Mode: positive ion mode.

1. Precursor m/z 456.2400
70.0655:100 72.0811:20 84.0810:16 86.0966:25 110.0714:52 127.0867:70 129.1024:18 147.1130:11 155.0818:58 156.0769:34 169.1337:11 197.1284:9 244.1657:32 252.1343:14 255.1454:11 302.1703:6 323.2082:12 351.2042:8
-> By mass alone: 169.1337 C9H17N2O+, 156.0769 C6H10N3O2+, 155.0818 C7H11N2O2+, 147.1130 C6H15N2O2+, 127.0867 C6H11N2O+, 110.0714 C5H8N3+, 86.0966 C5H12N+, 84.0810 C5H10N+, 72.0811 C4H10N+, 70.0655 C4H8N+. Possible markers: 110.0714 (histidine immonium), 86.0966 (leucine or isoleucine immonium), 84.0810 (lysine or pipecolate immonium). No confident formula. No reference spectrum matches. Retention 31 s.

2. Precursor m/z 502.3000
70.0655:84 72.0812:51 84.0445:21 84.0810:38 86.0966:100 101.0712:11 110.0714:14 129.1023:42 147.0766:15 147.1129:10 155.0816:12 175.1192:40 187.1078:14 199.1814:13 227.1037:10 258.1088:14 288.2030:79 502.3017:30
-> Ion formula probably C21H40N7O7+. Retention 36 s.
Fragment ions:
- 502.3017 C21H40N7O7+ (precursor)
- 288.2030 C12H26N5O3+
- 258.1088 C10H16N3O5+
- 199.1814 C11H23N2O+
- 187.1078 C8H15N2O3+
- 175.1192 C6H15N4O2+
- 155.0816 C7H11N2O2+
- 147.1129 C6H15N2O2+
- 147.0766 C5H11N2O3+
- 110.0714 C5H8N3+
- 101.0712 C4H9N2O+
- 86.0966 C5H12N+
- 84.0810 C5H10N+
- 84.0445 C4H6NO+
- 72.0812 C4H10N+
- 70.0655 C4H8N+

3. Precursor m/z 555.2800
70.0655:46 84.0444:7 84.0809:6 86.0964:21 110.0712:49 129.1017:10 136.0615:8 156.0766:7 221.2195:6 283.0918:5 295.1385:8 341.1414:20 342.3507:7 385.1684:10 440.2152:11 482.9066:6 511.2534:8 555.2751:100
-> By mass alone: 156.0766 C6H10N3O2+, 110.0712 C5H8N3+, 86.0964 C5H12N+, 84.0809 C5H10N+, 84.0444 C4H6NO+, 70.0655 C4H8N+. Possible markers: 110.0712 (histidine immonium), 86.0964 (leucine or isoleucine immonium), 84.0444 (glutamate or glutamine fragment). No confident formula. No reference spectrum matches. Retention 47 s.

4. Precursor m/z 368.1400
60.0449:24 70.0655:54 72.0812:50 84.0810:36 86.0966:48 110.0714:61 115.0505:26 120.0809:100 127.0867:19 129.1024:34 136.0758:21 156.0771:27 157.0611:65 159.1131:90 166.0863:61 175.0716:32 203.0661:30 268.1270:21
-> By mass alone: 159.1131 C7H15N2O2+, 157.0611 C6H9N2O3+, 156.0771 C6H10N3O2+, 136.0758 C8H10NO+, 127.0867 C6H11N2O+, 120.0809 C8H10N+, 115.0505 C4H7N2O2+, 110.0714 C5H8N3+, 86.0966 C5H12N+, 84.0810 C5H10N+, 72.0812 C4H10N+, 70.0655 C4H8N+, 60.0449 C2H6NO+. Possible markers: 136.0758 (tyrosine immonium), 120.0809 (phenylalanine immonium), 110.0714 (histidine immonium). No confident formula. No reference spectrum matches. Retention 57 s.

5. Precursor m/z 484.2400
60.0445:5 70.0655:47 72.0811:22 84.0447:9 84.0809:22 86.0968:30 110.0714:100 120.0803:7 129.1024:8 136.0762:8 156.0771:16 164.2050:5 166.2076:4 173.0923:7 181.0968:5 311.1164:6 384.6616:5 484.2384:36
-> By mass alone: 173.0923 C7H13N2O3+, 156.0771 C6H10N3O2+, 136.0762 C8H10NO+, 120.0803 C8H10N+, 110.0714 C5H8N3+, 86.0968 C5H12N+, 84.0809 C5H10N+, 84.0447 C4H6NO+, 72.0811 C4H10N+, 70.0655 C4H8N+. Possible markers: 110.0714 (histidine immonium), 86.0968 (leucine or isoleucine immonium), 84.0809 (lysine or pipecolate immonium). No confident formula. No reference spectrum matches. Retention 61 s.

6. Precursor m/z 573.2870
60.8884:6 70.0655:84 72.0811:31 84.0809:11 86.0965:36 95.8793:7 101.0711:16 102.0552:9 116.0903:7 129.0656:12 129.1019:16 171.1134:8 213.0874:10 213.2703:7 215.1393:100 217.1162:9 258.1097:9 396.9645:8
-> Ion formula probably C24H41N6O10+. This ion alone may not settle the call. Retention 67 s.
Fragment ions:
- 215.1393 C10H19N2O3+
- 213.0874 C9H13N2O4+
- 171.1134 C8H15N2O2+
- 129.0656 C5H9N2O2+
- 102.0552 C4H8NO2+
- 101.0711 C4H9N2O+
- 86.0965 C5H12N+
- 84.0809 C5H10N+
- 72.0811 C4H10N+
- 70.0655 C4H8N+

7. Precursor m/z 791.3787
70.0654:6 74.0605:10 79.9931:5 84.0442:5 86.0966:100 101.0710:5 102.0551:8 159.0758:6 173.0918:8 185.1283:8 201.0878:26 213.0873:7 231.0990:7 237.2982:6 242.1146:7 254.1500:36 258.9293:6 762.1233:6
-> By mass alone: 173.0918 C7H13N2O3+, 102.0551 C4H8NO2+, 86.0966 C5H12N+, 84.0442 C4H6NO+, 74.0605 C3H8NO+, 70.0654 C4H8N+. Possible markers: 86.0966 (leucine or isoleucine immonium). No confident formula. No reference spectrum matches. Retention 122 s.

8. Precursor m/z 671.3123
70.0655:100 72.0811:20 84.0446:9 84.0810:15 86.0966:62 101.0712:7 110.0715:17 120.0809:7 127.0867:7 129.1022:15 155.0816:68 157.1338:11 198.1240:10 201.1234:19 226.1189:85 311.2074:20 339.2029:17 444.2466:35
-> Likely formula C29H44N8O9 ([M+Na]+, ion C29H44N8NaO9+). This ion alone may not settle the call. Retention 163 s.
Fragment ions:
- 226.1189 C10H16N3O3+
- 201.1234 C9H17N2O3+
- 198.1240 C9H16N3O2+
- 157.1338 C8H17N2O+
- 155.0816 C7H11N2O2+
- 127.0867 C6H11N2O+
- 120.0809 C8H10N+
- 110.0715 C5H8N3+
- 101.0712 C4H9N2O+
- 86.0966 C5H12N+
- 84.0810 C5H10N+
- 84.0446 C4H6NO+
- 72.0811 C4H10N+
- 70.0655 C4H8N+

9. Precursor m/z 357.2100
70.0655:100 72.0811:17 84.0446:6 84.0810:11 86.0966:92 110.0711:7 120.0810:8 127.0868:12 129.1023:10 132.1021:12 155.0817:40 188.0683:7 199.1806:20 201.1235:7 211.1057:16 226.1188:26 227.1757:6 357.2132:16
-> By mass alone: 155.0817 C7H11N2O2+, 132.1021 C6H14NO2+, 127.0868 C6H11N2O+, 120.0810 C8H10N+, 110.0711 C5H8N3+, 86.0966 C5H12N+, 84.0810 C5H10N+, 84.0446 C4H6NO+, 72.0811 C4H10N+, 70.0655 C4H8N+. Possible markers: 86.0966 (leucine or isoleucine immonium), 70.0655 (proline immonium). No confident formula. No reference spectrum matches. Retention 178 s.

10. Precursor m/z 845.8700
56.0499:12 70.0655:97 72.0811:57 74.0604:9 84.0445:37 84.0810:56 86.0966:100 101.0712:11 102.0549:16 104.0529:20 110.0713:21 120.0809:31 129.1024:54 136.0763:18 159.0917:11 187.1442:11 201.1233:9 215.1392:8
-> By mass alone: 159.0917 C10H11N2+, 136.0763 C8H10NO+, 120.0809 C8H10N+, 110.0713 C5H8N3+, 102.0549 C4H8NO2+, 101.0712 C4H9N2O+, 86.0966 C5H12N+, 84.0810 C5H10N+, 84.0445 C4H6NO+, 74.0604 C3H8NO+, 72.0811 C4H10N+, 70.0655 C4H8N+, 56.0499 C3H6N+. Possible markers: 136.0763 (tyrosine immonium), 120.0809 (phenylalanine immonium), 110.0713 (histidine immonium). No confident formula. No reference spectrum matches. Retention 240 s.

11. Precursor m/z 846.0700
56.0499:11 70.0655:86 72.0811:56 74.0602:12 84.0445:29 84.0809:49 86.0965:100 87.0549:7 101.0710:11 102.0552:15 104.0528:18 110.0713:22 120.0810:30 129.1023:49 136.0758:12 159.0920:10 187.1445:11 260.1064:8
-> By mass alone: 159.0920 C10H11N2+, 136.0758 C8H10NO+, 120.0810 C8H10N+, 110.0713 C5H8N3+, 102.0552 C4H8NO2+, 101.0710 C4H9N2O+, 87.0549 C3H7N2O+, 86.0965 C5H12N+, 84.0809 C5H10N+, 84.0445 C4H6NO+, 74.0602 C3H8NO+, 72.0811 C4H10N+, 70.0655 C4H8N+, 56.0499 C3H6N+. Possible markers: 120.0810 (phenylalanine immonium), 110.0713 (histidine immonium), 86.0965 (leucine or isoleucine immonium). No confident formula. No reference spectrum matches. Retention 241 s.

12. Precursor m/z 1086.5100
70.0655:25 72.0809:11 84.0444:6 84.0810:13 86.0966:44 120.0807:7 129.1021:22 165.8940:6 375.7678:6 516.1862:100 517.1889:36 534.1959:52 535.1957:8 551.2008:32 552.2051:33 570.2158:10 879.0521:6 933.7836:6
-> By mass alone: 120.0807 C8H10N+, 86.0966 C5H12N+, 84.0810 C5H10N+, 84.0444 C4H6NO+, 72.0809 C4H10N+, 70.0655 C4H8N+. Possible markers: 86.0966 (leucine or isoleucine immonium), 70.0655 (proline immonium). No confident formula. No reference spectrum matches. Retention 246 s.

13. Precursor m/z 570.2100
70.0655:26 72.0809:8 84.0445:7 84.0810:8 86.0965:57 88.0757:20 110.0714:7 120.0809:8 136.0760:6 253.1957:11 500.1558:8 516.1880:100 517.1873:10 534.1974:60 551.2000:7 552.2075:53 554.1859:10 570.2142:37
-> By mass alone: 136.0760 C8H10NO+, 120.0809 C8H10N+, 110.0714 C5H8N3+, 88.0757 C4H10NO+, 86.0965 C5H12N+, 84.0810 C5H10N+, 84.0445 C4H6NO+, 72.0809 C4H10N+, 70.0655 C4H8N+. Possible markers: 86.0965 (leucine or isoleucine immonium), 70.0655 (proline immonium). No confident formula. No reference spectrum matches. Retention 254 s.

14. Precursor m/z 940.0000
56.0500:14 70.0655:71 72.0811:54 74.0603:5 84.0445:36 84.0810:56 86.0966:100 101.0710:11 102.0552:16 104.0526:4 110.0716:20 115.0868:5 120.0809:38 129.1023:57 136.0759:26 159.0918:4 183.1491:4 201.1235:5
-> By mass alone: 136.0759 C8H10NO+, 120.0809 C8H10N+, 102.0552 C4H8NO2+, 101.0710 C4H9N2O+, 86.0966 C5H12N+, 84.0810 C5H10N+, 84.0445 C4H6NO+, 72.0811 C4H10N+, 70.0655 C4H8N+, 56.0500 C3H6N+. Possible markers: 136.0759 (tyrosine immonium), 120.0809 (phenylalanine immonium), 86.0966 (leucine or isoleucine immonium). No confident formula. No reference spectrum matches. Retention 265 s.

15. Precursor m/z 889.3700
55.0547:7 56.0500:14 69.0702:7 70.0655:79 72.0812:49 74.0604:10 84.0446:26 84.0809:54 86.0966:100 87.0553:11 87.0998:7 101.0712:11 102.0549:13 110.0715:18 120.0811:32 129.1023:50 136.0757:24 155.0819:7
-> By mass alone: 155.0819 C7H11N2O2+, 136.0757 C8H10NO+, 120.0811 C8H10N+, 110.0715 C5H8N3+, 102.0549 C4H8NO2+, 101.0712 C4H9N2O+, 87.0553 C3H7N2O+, 86.0966 C5H12N+, 84.0809 C5H10N+, 84.0446 C4H6NO+, 74.0604 C3H8NO+, 72.0812 C4H10N+, 70.0655 C4H8N+, 69.0702 C5H9+, 56.0500 C3H6N+, 55.0547 C4H7+. Possible markers: 136.0757 (tyrosine immonium), 120.0811 (phenylalanine immonium), 110.0715 (histidine immonium). No confident formula. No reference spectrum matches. Retention 267 s.

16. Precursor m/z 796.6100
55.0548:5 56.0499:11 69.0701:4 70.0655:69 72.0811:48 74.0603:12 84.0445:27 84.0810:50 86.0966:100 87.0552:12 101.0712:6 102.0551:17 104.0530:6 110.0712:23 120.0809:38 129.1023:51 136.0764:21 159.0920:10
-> By mass alone: 159.0920 C10H11N2+, 136.0764 C8H10NO+, 120.0809 C8H10N+, 110.0712 C5H8N3+, 102.0551 C4H8NO2+, 101.0712 C4H9N2O+, 87.0552 C3H7N2O+, 86.0966 C5H12N+, 84.0810 C5H10N+, 84.0445 C4H6NO+, 74.0603 C3H8NO+, 72.0811 C4H10N+, 70.0655 C4H8N+, 56.0499 C3H6N+. Possible markers: 136.0764 (tyrosine immonium), 120.0809 (phenylalanine immonium), 110.0712 (histidine immonium). No confident formula. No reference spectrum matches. Retention 267 s.

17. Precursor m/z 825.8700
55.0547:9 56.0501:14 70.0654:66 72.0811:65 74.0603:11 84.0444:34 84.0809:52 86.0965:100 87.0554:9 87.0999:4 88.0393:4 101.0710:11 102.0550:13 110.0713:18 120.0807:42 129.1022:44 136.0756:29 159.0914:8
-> By mass alone: 159.0914 C10H11N2+, 136.0756 C8H10NO+, 120.0807 C8H10N+, 110.0713 C5H8N3+, 102.0550 C4H8NO2+, 101.0710 C4H9N2O+, 87.0554 C3H7N2O+, 86.0965 C5H12N+, 84.0809 C5H10N+, 84.0444 C4H6NO+, 74.0603 C3H8NO+, 72.0811 C4H10N+, 70.0654 C4H8N+, 56.0501 C3H6N+, 55.0547 C4H7+. Possible markers: 136.0756 (tyrosine immonium), 120.0807 (phenylalanine immonium), 110.0713 (histidine immonium). No confident formula. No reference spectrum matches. Retention 269 s.

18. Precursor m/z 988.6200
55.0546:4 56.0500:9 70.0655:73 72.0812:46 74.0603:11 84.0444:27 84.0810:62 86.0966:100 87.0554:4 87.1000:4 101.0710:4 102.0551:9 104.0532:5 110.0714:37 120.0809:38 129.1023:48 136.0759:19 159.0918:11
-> By mass alone: 159.0918 C10H11N2+, 136.0759 C8H10NO+, 120.0809 C8H10N+, 110.0714 C5H8N3+, 102.0551 C4H8NO2+, 86.0966 C5H12N+, 84.0810 C5H10N+, 84.0444 C4H6NO+, 74.0603 C3H8NO+, 72.0812 C4H10N+, 70.0655 C4H8N+, 56.0500 C3H6N+. Possible markers: 136.0759 (tyrosine immonium), 120.0809 (phenylalanine immonium), 110.0714 (histidine immonium). No confident formula. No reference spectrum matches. Retention 276 s.

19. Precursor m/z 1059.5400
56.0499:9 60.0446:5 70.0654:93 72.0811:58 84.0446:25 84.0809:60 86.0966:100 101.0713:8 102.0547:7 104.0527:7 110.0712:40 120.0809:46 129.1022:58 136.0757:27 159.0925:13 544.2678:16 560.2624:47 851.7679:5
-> Ion formula probably C52H89KN2NaO12S2+. This ion alone may not settle the call. Retention 282 s.
Fragment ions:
- 159.0925 C10H11N2+
- 136.0757 C8H10NO+
- 120.0809 C8H10N+
- 104.0527 C4H10NS+
- 102.0547 C4H8NO2+
- 101.0713 C4H9N2O+
- 86.0966 C5H12N+
- 84.0809 C5H10N+
- 84.0446 C4H6NO+
- 72.0811 C4H10N+
- 70.0654 C4H8N+
- 60.0446 C2H6NO+
- 56.0499 C3H6N+

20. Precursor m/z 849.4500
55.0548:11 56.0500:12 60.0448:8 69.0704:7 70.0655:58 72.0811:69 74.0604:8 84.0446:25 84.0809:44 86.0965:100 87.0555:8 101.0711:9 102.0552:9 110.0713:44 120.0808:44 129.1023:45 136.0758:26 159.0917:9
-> By mass alone: 159.0917 C10H11N2+, 136.0758 C8H10NO+, 120.0808 C8H10N+, 110.0713 C5H8N3+, 102.0552 C4H8NO2+, 101.0711 C4H9N2O+, 87.0555 C3H7N2O+, 86.0965 C5H12N+, 84.0809 C5H10N+, 84.0446 C4H6NO+, 74.0604 C3H8NO+, 72.0811 C4H10N+, 70.0655 C4H8N+, 69.0704 C5H9+, 60.0448 C2H6NO+, 56.0500 C3H6N+, 55.0548 C4H7+. Possible markers: 136.0758 (tyrosine immonium), 120.0808 (phenylalanine immonium), 110.0713 (histidine immonium). No confident formula. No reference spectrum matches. Retention 282 s.

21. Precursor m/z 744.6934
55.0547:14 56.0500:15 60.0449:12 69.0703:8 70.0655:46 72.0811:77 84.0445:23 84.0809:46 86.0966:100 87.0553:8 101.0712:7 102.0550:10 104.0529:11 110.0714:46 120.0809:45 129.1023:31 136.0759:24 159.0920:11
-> By mass alone: 159.0920 C10H11N2+, 136.0759 C8H10NO+, 120.0809 C8H10N+, 110.0714 C5H8N3+, 102.0550 C4H8NO2+, 101.0712 C4H9N2O+, 87.0553 C3H7N2O+, 86.0966 C5H12N+, 84.0809 C5H10N+, 84.0445 C4H6NO+, 72.0811 C4H10N+, 70.0655 C4H8N+, 69.0703 C5H9+, 60.0449 C2H6NO+, 56.0500 C3H6N+, 55.0547 C4H7+. Possible markers: 136.0759 (tyrosine immonium), 120.0809 (phenylalanine immonium), 110.0714 (histidine immonium). No confident formula. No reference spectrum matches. Retention 283 s.

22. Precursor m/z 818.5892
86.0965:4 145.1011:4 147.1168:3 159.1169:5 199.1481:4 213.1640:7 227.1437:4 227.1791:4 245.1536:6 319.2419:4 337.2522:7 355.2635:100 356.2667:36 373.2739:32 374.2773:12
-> The ion is C48H81O10+. What was isolated is the M+1 isotope of that ion. Retention 293 s.

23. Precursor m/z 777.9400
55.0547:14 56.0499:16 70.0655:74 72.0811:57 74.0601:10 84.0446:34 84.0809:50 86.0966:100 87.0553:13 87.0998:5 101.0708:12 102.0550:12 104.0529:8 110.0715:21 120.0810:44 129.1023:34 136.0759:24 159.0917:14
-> By mass alone: 159.0917 C10H11N2+, 136.0759 C8H10NO+, 120.0810 C8H10N+, 110.0715 C5H8N3+, 102.0550 C4H8NO2+, 101.0708 C4H9N2O+, 87.0553 C3H7N2O+, 86.0966 C5H12N+, 84.0809 C5H10N+, 84.0446 C4H6NO+, 74.0601 C3H8NO+, 72.0811 C4H10N+, 70.0655 C4H8N+, 56.0499 C3H6N+, 55.0547 C4H7+. Possible markers: 136.0759 (tyrosine immonium), 120.0810 (phenylalanine immonium), 110.0715 (histidine immonium). No confident formula. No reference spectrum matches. Retention 294 s.

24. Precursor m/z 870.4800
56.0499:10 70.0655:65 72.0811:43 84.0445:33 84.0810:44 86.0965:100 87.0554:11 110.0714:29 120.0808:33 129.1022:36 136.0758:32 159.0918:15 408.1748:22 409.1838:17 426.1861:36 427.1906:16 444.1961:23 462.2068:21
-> By mass alone: 159.0918 C10H11N2+, 136.0758 C8H10NO+, 120.0808 C8H10N+, 110.0714 C5H8N3+, 87.0554 C3H7N2O+, 86.0965 C5H12N+, 84.0810 C5H10N+, 84.0445 C4H6NO+, 72.0811 C4H10N+, 70.0655 C4H8N+, 56.0499 C3H6N+. Possible markers: 159.0918 (tryptophan immonium), 136.0758 (tyrosine immonium), 120.0808 (phenylalanine immonium). No confident formula. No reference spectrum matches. Retention 296 s.

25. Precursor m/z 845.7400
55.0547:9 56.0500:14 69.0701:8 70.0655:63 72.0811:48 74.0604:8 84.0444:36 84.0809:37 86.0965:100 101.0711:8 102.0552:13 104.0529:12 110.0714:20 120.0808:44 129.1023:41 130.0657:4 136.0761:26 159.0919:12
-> By mass alone: 159.0919 C10H11N2+, 136.0761 C8H10NO+, 120.0808 C8H10N+, 110.0714 C5H8N3+, 102.0552 C4H8NO2+, 101.0711 C4H9N2O+, 86.0965 C5H12N+, 84.0809 C5H10N+, 84.0444 C4H6NO+, 74.0604 C3H8NO+, 72.0811 C4H10N+, 70.0655 C4H8N+, 69.0701 C5H9+, 56.0500 C3H6N+, 55.0547 C4H7+. Possible markers: 136.0761 (tyrosine immonium), 120.0808 (phenylalanine immonium), 110.0714 (histidine immonium). No confident formula. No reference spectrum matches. Retention 307 s.

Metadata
Sample origin: Mus musculus
Acquired on: Q Exactive
Method: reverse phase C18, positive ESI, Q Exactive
Extract: methanol-water (1:1)
Material: jejunum
Title: ABX 3D Mouse Plates 1-16
